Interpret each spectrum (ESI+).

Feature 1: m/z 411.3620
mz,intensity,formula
57.0700,5,C4H9+
69.0698,7,C5H9+
75.0440,10,
81.0698,10,C6H9+
95.0855,8,C7H11+
109.1012,4,C8H13+
112.9998,27,
121.1010,5,C9H13+
149.0960,100,C10H13O+
ID: Ion C29H47O+, likely [M+H]+ of C29H46O; structure open. It comes off at 473 s.
Ranked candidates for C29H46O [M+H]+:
13% CC(C)=CCCC(C)CCCC(C)=CCCC1(C)CCc2cc(C)c(C)c(C)c2O1
7% CC(C)=CCCC(C)=CCCC(C)CCCC1(C)CCc2c(C)cc(C)c(C)c2O1 (in silico)
80% none of these

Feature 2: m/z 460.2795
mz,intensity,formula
81.0699,9,C6H9+
109.1012,8,C8H13+
119.0854,11,C9H11+
149.0961,11,C10H13O+
159.0769,7,
165.0913,12,C10H13O2+
176.9923,22,C3H7NaO5P+
399.2278,5,C19H37NaO5P+
417.2368,100,C19H39NaO6P+
460.2773,34,C21H44NNaO6P+ (precursor)
ID: Ion C21H44NNaO6P+, likely [M+Na]+ of C21H44NO6P; structure open. It comes off at 474 s.

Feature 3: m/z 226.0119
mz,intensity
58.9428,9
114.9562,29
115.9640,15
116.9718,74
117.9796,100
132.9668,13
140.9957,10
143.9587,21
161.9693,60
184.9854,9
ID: Reads as inorganic or metal-containing ion. It comes off at 474 s.

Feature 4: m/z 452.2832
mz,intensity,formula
74.0059,39,C2H4NS+
81.0698,37,C6H9+
92.0164,15,C2H6NOS+
95.0856,28,C7H11+
109.1012,20,C8H13+
120.0114,28,C3H6NO2S+
120.9952,17,C3H5O3S+
138.0219,19,C3H8NO3S+
162.0218,100,C5H8NO3S+
180.0325,22,C5H10NO4S+
ID: [M+H]+ of C25H41NO4S; best candidate, uncertain: CC(=O)NC(CS(=O)CC=C(C)CCC=C(C)CCC=C(C)CCC=C(C)C)C(=O)O. It comes off at 475 s.
Ranked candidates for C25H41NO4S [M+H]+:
53% CC(=O)NC(CS(=O)CC=C(C)CCC=C(C)CCC=C(C)CCC=C(C)C)C(=O)O
47% none of these

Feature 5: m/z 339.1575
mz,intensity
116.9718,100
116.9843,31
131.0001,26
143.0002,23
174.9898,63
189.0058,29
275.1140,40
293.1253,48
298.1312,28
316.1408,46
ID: Not annotated. It comes off at 477 s.

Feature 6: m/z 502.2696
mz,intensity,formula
93.0701,6,C7H9+
132.9277,6,
142.8881,7,
161.9717,14,C2H6KNO3P+
364.7175,7,
459.2269,48,C21H41KO6P+
502.2708,100,C23H46KNO6P+ (precursor)
ID: Ion C23H46KNO6P+, likely [M+K]+ of C23H46NO6P; structure open. Another ion of the same compound would help confirm this. It comes off at 477 s.

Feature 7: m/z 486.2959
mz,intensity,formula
176.9927,18,C3H7NaO5P+
425.2426,11,C21H39NaO5P+
443.2523,100,C21H41NaO6P+
ID: Likely the lipid LPE O-18:2 (C23H46NO6P, [M+Na]+). It comes off at 478 s.

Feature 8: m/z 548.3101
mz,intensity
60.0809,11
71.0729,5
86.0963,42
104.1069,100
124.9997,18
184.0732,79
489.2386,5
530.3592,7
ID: Fragments with one fitting formula: 104.1069 C5H14NO+, 86.0963 C5H12N+, 60.0809 C3H10N+. It comes off at 479 s.

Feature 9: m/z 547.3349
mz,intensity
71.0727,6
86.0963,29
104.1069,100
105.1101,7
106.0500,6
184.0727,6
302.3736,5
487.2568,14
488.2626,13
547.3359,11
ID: Neutral losses: C3H9N to 488.2626. Fragments with one fitting formula: 106.0500 C3H8NO3+, 104.1069 C5H14NO+, 86.0963 C5H12N+. Formula candidates: C28H48N2NaO7+ (55% of fragment height). It comes off at 480 s.

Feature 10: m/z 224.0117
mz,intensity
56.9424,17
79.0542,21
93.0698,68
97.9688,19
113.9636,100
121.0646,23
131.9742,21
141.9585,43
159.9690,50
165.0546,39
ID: Reads as inorganic or metal-containing ion. It comes off at 482 s.

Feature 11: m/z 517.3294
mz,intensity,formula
81.0699,14,C6H9+
88.0537,5,
118.9963,6,
123.1166,25,C9H15+
517.3284,100,C29H50KO5+ (precursor)
ID: Tentatively Cc1c(C)c2c(c(C)c1O)CCC(C)(CCCC(C)CCCC(C)(O)CCC(O)C(C)(C)O)O2 or a related isomer (C29H50O5, [M+K]+). Another ion of the same compound would help confirm this. It comes off at 484 s.

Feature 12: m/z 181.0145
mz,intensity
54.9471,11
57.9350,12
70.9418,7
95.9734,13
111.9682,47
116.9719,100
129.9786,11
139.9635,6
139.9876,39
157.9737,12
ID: Reads as inorganic or metal-containing ion. It comes off at 485 s.

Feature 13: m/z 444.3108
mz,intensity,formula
67.0542,11,C5H7+
81.0698,15,C6H9+
91.0542,15,C7H7+
95.0855,12,C7H11+
119.0491,23,C8H7O+
123.0441,23,C7H7O2+
136.0756,100,C8H10NO+
165.0545,44,C9H9O3+
165.0910,34,C10H13O2+
182.0811,79,C9H12NO3+
ID: Tentatively the lipid FA 18:2 amide of tyrosine (C27H41NO4, [M+H]+). It comes off at 485 s.

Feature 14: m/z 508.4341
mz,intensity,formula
60.0810,9,
86.0963,22,
104.1069,100,
124.9998,14,
149.0961,42,C10H13O+
165.0549,15,C9H9O3+
165.0909,45,C10H13O2+
184.0736,13,C9H12O4+•
427.3579,15,C29H47O2+
445.3302,11,
ID: Ion formula probably C31H58NO4+. A better scan would help confirm this. It comes off at 486 s.

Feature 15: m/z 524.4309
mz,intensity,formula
81.0698,13,C6H9+
86.0964,10,
95.0852,14,C7H11+
149.0960,13,C10H13O+
163.1116,8,C11H15O+
165.0908,100,C10H13O2+
184.0734,28,C9H12O4+•
205.1221,11,C13H17O2+
425.3396,10,C29H45O2+
443.3512,76,C29H47O3+
ID: Ion C31H58NO5+, likely [M+NH4]+ of C31H54O5; structure open. Likely class: Prenol lipids. It comes off at 487 s.

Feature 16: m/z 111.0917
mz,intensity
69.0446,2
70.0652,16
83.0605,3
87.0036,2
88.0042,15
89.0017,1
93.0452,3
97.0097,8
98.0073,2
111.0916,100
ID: Composition C6H11N2+; not identified further. It comes off at 489 s.

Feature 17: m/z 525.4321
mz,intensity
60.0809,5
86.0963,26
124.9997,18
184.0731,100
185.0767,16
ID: Fragments with one fitting formula: 86.0963 C5H12N+, 60.0809 C3H10N+. It comes off at 490 s.

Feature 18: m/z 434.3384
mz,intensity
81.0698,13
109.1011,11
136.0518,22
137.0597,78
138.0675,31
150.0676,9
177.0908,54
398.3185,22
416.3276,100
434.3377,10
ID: Neutral losses: H2O to 416.3276, 2 H2O to 398.3185. Formula candidates: C25H44N3O3+ (94% of fragment height); C23H49NO4P+ (100% of fragment height). If right, neutral C25H43N3O3, [M+H]+. Assuming C25H44N3O3+: assigned ions: 416.3276 C25H42N3O2+, 177.0908 C11H13O2+, 137.0597 C8H9O2+, 109.1011 C8H13+, 81.0698 C6H9+. It comes off at 491 s.

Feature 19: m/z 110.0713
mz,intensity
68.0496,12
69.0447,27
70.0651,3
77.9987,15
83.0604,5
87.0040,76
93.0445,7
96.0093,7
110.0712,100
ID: Ion formula probably C5H8N3+. It comes off at 491 s.

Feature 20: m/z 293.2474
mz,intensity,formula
55.0545,13,C4H7+
67.0543,99,C5H7+
79.0540,18,C6H7+
81.0698,100,C6H9+
93.0697,14,C7H9+
95.0854,78,C7H11+
109.1011,38,C8H13+
123.1166,15,C9H15+
137.1323,13,C10H17+
293.2470,14,C19H33O2+ (precursor)
ID: Tentatively the lipid FA 18:3 methyl ester (C19H32O2, [M+H]+). It comes off at 492 s.

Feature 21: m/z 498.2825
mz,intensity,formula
57.0700,33,C4H9+
71.0854,25,C5H11+
85.1010,16,C6H13+
88.0392,78,C3H6NO2+
95.0854,14,C7H11+
98.9841,37,H4O4P+
106.0499,36,C3H8NO3+
155.0101,29,C3H8O5P+
313.2729,100,C19H37O3+
393.2378,28,
ID: Tentatively the lipid LPS 16:0 (C22H44NO9P, [M+H]+). It comes off at 493 s.

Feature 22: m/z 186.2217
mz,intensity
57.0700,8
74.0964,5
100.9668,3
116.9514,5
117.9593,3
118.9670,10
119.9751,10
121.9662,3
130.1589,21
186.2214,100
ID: Composition C12H28N+; not identified further. It comes off at 494 s.

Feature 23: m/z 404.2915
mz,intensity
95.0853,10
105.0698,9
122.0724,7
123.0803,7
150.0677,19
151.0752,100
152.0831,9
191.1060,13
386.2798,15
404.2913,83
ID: Neutral losses: H2O to 386.2798. Formula candidates: C23H38N3O3+ (92% of fragment height); C21H43NO4P+ (97% of fragment height). If right, neutral C23H37N3O3, [M+H]+. Assuming C23H38N3O3+: main product ions: 386.2798 C23H36N3O2+, 191.1060 C12H15O2+, 151.0752 C9H11O2+, 123.0803 C8H11O+, 105.0698 C8H9+, 95.0853 C7H11+. It comes off at 494 s.

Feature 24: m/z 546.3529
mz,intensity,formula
57.0701,6,C4H9+
86.0963,21,C5H12N+
104.1069,100,C5H14NO+
146.9817,12,C2H5NaO4P+
341.3040,6,C21H41O3+
487.2792,33,C23H45NaO7P+
546.3528,29,C26H54NNaO7P+ (precursor)
ID: Ion C26H54NNaO7P+, likely [M+Na]+ of C26H54NO7P; structure open. It comes off at 496 s.

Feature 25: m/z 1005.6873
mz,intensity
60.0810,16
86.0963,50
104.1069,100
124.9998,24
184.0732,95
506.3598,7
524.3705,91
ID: Fragments with one fitting formula: 104.1069 C5H14NO+, 86.0963 C5H12N+, 60.0810 C3H10N+. It comes off at 497 s.

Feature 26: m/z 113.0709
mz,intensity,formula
54.0340,15,C3H4N+
56.0497,4,C3H6N+
70.0651,30,C4H8N+
71.0603,6,C3H7N2+
72.0806,5,
83.0603,100,C4H7N2+
95.0603,6,C5H7N2+
96.0807,31,
113.0709,17,C5H9N2O+ (precursor)
ID: Ion C5H9N2O+, likely [M+H]+ of C5H8N2O; structure open. It comes off at 499 s.

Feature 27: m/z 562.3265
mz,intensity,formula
86.0963,23,C5H12N+
104.1069,100,C5H14NO+
503.2529,22,C23H45KO7P+
562.3258,17,C26H54KNO7P+ (precursor)
ID: Tentatively the lipid LPC 18:0 (C26H54NO7P, [M+K]+). It comes off at 501 s.

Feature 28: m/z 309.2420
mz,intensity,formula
67.0543,35,C5H7+
69.0698,25,C5H9+
71.0855,24,C5H11+
79.0541,29,C6H7+
81.0334,31,C5H5O+
81.0698,38,C6H9+
93.0698,39,C7H9+
95.0854,26,C7H11+
179.1428,39,C12H19O+
277.2158,100,C18H29O2+
ID: Likely the lipid FA 18:3;O methyl ester (C19H32O3, [M+H]+). It comes off at 501 s.

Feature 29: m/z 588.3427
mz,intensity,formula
65.0946,6,
86.0963,33,C5H12N+
104.1070,100,C5H14NO+
155.1986,7,
218.9781,7,
271.7605,7,
461.9106,10,
462.2631,7,
529.2673,26,C25H47KO7P+
588.3427,10,C28H56KNO7P+ (precursor)
ID: Likely the lipid LPC 20:1 (C28H56NO7P, [M+K]+). Another ion of the same compound would help confirm this. It comes off at 507 s.

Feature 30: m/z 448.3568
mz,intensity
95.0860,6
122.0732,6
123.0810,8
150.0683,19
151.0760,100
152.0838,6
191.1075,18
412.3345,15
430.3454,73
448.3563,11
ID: Neutral losses: H2O to 430.3454, 2 H2O to 412.3345. Fragments with one fitting formula: 151.0760 C9H11O2+, 123.0810 C8H11O+, 95.0860 C7H11+. It comes off at 508 s.

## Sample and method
Sample origin: Mus musculus
MS platform: Q Exactive
Study: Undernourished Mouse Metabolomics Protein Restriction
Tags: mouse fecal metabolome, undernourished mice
